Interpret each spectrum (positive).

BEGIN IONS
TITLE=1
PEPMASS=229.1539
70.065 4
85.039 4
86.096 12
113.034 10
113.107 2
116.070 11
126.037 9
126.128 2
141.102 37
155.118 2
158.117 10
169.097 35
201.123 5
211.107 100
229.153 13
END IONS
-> Ion C11H21N2O3+, likely [M+H]+ of C11H20N2O3; structure open. Retention time: 8.6 min.

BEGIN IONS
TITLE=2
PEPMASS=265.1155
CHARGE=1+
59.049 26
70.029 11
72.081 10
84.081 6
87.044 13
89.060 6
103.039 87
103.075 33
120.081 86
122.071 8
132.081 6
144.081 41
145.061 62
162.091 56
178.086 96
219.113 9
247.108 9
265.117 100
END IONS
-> Formula candidates: C11H18N2NaO4+ 0.20. Fragments with one fitting formula: 145.061 C5H9N2O3+, 120.081 C8H10N+, 103.075 C5H11O2+, 103.039 C4H7O3+, 59.049 C3H7O+. Possible markers: 120.081 (phenylalanine immonium). Retention time: 8.6 min.

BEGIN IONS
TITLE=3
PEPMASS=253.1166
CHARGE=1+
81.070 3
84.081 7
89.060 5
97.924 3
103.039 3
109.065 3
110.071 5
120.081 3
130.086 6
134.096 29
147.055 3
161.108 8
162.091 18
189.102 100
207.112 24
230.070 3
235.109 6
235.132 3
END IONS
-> Mass differences fit CH2O2 to 207.112, CH2O2 + H2O to 189.102. Fragments with one fitting formula: 161.108 C10H13N2+, 134.096 C9H12N+, 130.086 C6H12NO2+, 89.060 C4H9O2+, 84.081 C5H10N+. Retention time: 8.6 min.

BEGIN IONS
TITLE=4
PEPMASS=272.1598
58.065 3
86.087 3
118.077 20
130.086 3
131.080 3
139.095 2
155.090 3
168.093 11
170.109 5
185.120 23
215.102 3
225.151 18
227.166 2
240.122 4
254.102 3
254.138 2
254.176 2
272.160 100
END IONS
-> Best ion formula, uncertain: C12H22N3O4+. The call may need more than this one scan. Retention time: 8.6 min.

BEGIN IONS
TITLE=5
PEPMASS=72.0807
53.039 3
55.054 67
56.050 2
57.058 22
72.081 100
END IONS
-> Ion formula C4H10N+; adduct and structure open. Estimated probability 1.00. Retention time: 8.6 min.

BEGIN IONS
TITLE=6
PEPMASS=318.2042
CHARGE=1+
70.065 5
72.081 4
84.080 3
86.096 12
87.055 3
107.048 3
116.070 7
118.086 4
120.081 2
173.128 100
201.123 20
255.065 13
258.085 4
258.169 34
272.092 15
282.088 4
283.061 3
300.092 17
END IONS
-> Fragments with one fitting formula: 116.070 C5H10NO2+, 86.096 C5H12N+. Retention time: 8.6 min.

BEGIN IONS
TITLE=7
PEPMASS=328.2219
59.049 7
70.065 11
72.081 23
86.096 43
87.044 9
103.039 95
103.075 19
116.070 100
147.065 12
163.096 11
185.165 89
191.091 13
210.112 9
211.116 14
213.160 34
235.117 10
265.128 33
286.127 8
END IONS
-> Tentatively Ile-Val-Pro, CCC(C)C(N)C(=O)NC(C(=O)N1CCCC1C(=O)O)C(C)C or a related isomer (C16H29N3O4, [M+H]+). Estimated probability 0.51. Retention time: 8.6 min.

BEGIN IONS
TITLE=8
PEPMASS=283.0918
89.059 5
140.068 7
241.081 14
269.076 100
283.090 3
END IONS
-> Best ion formula, uncertain: C12H15N2O6+. Estimated probability 0.57. Retention time: 8.7 min.

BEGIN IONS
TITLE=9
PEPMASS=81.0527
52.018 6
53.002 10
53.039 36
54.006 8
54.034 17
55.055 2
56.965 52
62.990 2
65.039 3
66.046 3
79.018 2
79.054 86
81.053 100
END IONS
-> Not annotated. Retention time: 8.7 min.

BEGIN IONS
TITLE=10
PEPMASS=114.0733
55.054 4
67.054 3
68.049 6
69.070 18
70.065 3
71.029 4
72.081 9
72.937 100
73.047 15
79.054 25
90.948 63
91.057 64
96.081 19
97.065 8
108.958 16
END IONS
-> Unassigned. Retention time: 8.7 min.

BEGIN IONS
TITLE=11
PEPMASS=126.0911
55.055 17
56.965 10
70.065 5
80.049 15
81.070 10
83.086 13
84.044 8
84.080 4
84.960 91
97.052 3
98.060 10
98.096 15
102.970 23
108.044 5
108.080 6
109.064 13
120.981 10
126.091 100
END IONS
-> Ion formula C7H12NO+; adduct and structure open. Possibly formed in the source. Retention time: 8.7 min.

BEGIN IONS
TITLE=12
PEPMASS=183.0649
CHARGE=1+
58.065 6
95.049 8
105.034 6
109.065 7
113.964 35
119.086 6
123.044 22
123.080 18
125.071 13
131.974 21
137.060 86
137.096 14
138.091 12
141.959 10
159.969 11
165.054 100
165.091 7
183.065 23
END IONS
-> Tentatively 3,5-Dihydroxyphenylpropionoic acid, O=C(O)CCc1cc(O)cc(O)c1 (C9H10O4, [M+H]+). Estimated probability 0.59. Retention time: 8.7 min.
Candidates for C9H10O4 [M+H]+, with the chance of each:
0.59 3,5-Dihydroxyphenylpropionoic acid, O=C(O)CCc1cc(O)cc(O)c1
0.41 none of these

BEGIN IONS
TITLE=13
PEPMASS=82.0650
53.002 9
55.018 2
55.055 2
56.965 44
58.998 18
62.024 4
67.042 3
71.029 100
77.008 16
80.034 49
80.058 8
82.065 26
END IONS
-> Ion formula C5H8N+; adduct and structure open. Another ion of the same compound would help confirm this. Some main peaks are unassigned, so the spectrum may be mixed. Retention time: 8.7 min.

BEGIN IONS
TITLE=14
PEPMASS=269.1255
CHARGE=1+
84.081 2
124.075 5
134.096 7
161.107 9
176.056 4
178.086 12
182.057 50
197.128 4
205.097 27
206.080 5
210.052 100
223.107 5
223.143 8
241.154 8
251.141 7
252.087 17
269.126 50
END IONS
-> Tentatively Hypaphorine, C[N+](C)(C)C(Cc1c[nH]c2ccccc12)C(=O)O or a related isomer (C14H18N2O2, [M+Na]+). Estimated probability 0.59. Retention time: 8.7 min.
Candidates, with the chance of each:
0.13 3-(1H-indol-3-yl)-2-(propylamino)propanoic acid, CCCNC(Cc1c[nH]c2ccccc12)C(=O)O as [M+Na]+
0.13 Hypaphorine, C[N+](C)(C)C(Cc1c[nH]c2ccccc12)C(=O)O as [M+Na]+
0.74 none of these

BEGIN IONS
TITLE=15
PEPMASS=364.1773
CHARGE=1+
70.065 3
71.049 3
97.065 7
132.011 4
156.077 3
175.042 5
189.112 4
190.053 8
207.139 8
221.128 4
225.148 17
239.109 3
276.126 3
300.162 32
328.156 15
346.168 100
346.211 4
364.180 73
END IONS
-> Formula candidates: C16H30NO6S+ 0.23; C18H27N3O3P+ 0.15. Mass differences fit H2O to 346.168, 2 H2O to 328.156, CH2O2 + H2O to 300.162. Fragments with one fitting formula: 97.065 C6H9O+. Retention time: 8.7 min.

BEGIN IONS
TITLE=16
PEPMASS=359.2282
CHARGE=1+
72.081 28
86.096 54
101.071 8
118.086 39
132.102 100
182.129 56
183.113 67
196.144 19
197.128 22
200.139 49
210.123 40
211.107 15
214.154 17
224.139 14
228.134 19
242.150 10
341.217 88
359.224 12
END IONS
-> Tentatively Gln-Val-Leu, CC(C)CC(NC(=O)C(NC(=O)C(N)CCC(N)=O)C(C)C)C(=O)O or a related isomer (C16H30N4O5, [M+H]+). Estimated probability 0.51. Retention time: 8.7 min.
Candidates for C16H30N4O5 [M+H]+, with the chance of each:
0.33 Gln-Val-Leu, CC(C)CC(NC(=O)C(NC(=O)C(N)CCC(N)=O)C(C)C)C(=O)O
0.12 Gln-Val-Ile, CCC(C)C(NC(=O)C(NC(=O)C(N)CCC(N)=O)C(C)C)C(=O)O
0.55 none of these

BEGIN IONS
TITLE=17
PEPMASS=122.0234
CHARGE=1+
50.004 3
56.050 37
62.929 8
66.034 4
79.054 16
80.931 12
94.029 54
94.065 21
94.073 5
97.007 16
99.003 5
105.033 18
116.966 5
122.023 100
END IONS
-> Ion formula C6H4NO2+; adduct and structure open. Retention time: 8.7 min.

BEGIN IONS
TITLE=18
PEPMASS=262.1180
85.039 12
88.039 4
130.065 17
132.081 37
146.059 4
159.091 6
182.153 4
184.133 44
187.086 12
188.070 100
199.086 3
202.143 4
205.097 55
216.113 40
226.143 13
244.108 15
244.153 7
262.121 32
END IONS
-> Tentatively Glycyl-tryptophan, NCC(=O)NC(Cc1c[nH]c2ccccc12)C(=O)O or a related isomer (C13H15N3O3, [M+H]+). Estimated probability 0.65. Retention time: 8.7 min.
Candidates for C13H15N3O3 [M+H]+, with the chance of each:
0.65 Glycyl-tryptophan, NCC(=O)NC(Cc1c[nH]c2ccccc12)C(=O)O
0.35 none of these

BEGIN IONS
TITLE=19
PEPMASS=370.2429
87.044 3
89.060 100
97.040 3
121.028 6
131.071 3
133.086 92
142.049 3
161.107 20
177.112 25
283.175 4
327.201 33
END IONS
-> Ion C16H36NO8+, likely [M+NH4]+ of C16H32O8; structure open. Estimated probability 0.86. Retention time: 8.7 min.
Candidates, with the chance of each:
0.35 1,4,7,10,13,16,19,22-octaoxacyclotetracosane, C1COCCOCCOCCOCCOCCOCCOCCO1 as [M+NH4]+
0.04 NCCOCCOCCOCCOCCOCCOCCOCCO as [M+H]+
0.61 none of these

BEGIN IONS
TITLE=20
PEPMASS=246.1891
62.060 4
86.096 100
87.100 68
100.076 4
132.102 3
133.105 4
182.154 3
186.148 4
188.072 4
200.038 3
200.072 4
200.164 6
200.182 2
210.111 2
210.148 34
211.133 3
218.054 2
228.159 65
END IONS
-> Best ion formula, uncertain: C12H25N2O3+. The selected precursor is its M+1 isotope peak. Estimated probability 0.56. Retention time: 8.7 min.

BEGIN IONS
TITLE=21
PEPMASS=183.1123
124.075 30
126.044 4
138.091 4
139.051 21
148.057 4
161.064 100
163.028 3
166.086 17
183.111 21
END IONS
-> Best ion formula, uncertain: C9H15N2O2+. Retention time: 8.8 min.

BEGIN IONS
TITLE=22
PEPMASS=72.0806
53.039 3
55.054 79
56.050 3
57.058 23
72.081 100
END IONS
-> Ion formula C4H10N+; adduct and structure open. Estimated probability 1.00. Retention time: 8.8 min.

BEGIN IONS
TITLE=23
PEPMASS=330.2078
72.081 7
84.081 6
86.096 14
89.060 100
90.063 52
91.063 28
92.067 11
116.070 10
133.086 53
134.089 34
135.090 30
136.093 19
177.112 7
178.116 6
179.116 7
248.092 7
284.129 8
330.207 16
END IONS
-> Fragments with one fitting formula: 133.086 C6H13O3+, 116.070 C5H10NO2+, 89.060 C4H9O2+, 86.096 C5H12N+, 72.081 C4H10N+. Possible markers: 133.086 (polyethylene glycol unit), 89.060 (polyethylene glycol unit). Retention time: 8.8 min.

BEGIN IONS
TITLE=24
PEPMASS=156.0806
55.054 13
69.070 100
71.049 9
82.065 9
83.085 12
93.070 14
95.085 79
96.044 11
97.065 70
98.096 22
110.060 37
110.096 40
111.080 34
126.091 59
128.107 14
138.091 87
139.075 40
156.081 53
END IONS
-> No annotation. Retention time: 8.8 min.

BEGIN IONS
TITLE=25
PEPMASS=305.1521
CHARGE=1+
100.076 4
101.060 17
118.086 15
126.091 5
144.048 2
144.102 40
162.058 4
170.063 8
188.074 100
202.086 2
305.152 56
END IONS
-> Ion C13H25N2O4S+, likely [M+H]+ of C13H24N2O4S; structure open. A better scan would help confirm this. Estimated probability 0.73. Retention time: 8.8 min.

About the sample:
Organism: Homo sapiens
Sample metadata: treatment: vegan diet; extract: wet; material: stool; method: LC-MS/MS positive, data-dependent MS2 setting IE2
Data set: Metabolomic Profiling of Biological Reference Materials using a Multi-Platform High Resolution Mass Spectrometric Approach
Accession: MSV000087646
